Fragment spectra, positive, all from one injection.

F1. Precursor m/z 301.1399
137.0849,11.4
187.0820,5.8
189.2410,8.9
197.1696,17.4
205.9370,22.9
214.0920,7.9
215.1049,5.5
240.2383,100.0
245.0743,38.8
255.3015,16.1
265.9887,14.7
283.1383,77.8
Ion formula probably C16H22NaO4+. A better scan would help confirm this. tR 1768 s.

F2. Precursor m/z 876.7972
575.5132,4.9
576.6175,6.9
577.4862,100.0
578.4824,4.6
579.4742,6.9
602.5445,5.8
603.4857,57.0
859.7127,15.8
Ion formula C55H106NO6+; adduct and structure open. A better scan would help confirm this. tR 1773 s.

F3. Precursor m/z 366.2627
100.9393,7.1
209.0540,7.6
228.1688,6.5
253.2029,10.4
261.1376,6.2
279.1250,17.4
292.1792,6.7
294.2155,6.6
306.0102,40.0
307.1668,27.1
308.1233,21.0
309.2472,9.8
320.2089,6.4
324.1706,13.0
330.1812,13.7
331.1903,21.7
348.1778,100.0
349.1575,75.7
Ion formula probably C21H36NO4+. A better scan would help confirm this. Much of the strong signal is not assigned to this ion. tR 1779 s.

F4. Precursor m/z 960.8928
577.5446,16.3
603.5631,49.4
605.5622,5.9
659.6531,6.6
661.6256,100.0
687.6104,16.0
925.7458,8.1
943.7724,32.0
Ion formula C61H118NO6+; adduct and structure open. A better scan would help confirm this. tR 1784 s.

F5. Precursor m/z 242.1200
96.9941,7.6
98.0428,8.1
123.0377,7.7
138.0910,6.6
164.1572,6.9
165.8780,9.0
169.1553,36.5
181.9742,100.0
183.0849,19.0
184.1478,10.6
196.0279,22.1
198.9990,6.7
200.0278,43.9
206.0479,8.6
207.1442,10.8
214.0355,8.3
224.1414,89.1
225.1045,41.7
Ion formula probably C12H20NO2S+. A better scan would help confirm this. Much of the strong signal is not assigned to this ion. tR 1785 s.

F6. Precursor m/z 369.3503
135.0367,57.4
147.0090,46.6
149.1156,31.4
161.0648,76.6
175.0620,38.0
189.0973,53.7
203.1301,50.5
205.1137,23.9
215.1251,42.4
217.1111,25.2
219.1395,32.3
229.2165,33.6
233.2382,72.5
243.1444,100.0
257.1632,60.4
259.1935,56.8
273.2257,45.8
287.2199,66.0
Ion formula probably C27H45+. A better scan would help confirm this. Much of the strong signal is not assigned to this ion. tR 1788 s.

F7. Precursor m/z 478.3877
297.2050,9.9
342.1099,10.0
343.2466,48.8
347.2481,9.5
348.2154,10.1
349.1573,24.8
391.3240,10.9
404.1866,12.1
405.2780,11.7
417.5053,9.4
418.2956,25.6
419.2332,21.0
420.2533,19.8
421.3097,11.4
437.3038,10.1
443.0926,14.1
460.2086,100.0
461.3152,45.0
Ion formula probably C29H52NO4+. Much of the strong signal is not assigned to this ion. tR 1790 s.

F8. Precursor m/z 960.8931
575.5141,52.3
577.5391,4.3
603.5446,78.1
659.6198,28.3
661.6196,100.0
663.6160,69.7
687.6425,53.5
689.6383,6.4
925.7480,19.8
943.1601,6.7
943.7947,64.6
Ion formula C61H118NO6+; adduct and structure open. tR 1793 s.

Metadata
Acquired on: LTQ Velos ETD
Run type: pooled QC
Method: LC-MS/MS lipidomics positive mode
Dataset: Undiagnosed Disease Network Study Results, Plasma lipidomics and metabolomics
